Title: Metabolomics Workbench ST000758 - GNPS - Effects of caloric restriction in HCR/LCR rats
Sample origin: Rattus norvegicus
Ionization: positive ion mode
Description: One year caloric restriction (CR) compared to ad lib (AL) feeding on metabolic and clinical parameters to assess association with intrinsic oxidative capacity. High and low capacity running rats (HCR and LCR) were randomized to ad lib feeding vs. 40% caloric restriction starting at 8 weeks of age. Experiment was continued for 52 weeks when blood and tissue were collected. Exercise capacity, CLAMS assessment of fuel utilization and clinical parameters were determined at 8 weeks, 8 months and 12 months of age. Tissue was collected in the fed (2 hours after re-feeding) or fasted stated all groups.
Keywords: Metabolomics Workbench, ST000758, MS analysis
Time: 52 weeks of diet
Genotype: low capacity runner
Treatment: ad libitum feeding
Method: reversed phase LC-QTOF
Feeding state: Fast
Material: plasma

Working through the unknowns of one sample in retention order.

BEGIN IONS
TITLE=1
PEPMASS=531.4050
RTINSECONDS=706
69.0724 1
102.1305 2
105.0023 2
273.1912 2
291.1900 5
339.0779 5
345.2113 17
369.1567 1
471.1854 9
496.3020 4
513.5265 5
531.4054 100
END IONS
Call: Ion formula probably C30H59O5S+.

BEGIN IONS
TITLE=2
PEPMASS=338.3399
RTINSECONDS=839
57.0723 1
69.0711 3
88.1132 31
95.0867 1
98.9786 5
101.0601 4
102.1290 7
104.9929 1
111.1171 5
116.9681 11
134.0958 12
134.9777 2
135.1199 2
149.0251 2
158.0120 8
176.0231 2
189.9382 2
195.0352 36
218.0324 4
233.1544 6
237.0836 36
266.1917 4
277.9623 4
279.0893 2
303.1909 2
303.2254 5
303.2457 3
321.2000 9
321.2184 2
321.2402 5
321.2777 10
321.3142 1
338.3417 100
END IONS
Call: By mass alone: 134.0958 C9H12N+, 111.1171 C8H15+, 101.0601 C5H9O2+. Formula: undetermined. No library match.

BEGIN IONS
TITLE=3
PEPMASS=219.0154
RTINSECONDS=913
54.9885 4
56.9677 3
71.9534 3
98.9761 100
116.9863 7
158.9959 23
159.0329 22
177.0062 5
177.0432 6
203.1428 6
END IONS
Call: Reads as calcium adduct ion (CaC4H9N3O5+). Estimated probability 0.62.

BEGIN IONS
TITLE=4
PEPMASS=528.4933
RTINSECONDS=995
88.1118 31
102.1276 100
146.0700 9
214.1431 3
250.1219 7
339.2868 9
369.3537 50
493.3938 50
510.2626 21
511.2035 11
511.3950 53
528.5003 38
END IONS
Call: By mass alone: 102.1276 C6H16N+, 88.1118 C5H14N+. Formula: undetermined. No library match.

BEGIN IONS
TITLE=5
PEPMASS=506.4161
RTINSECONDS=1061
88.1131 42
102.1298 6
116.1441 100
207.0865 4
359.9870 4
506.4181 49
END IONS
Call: By mass alone: 116.1441 C7H18N+, 88.1131 C5H14N+. Formula candidates: C31H56NO4+ 0.19. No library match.
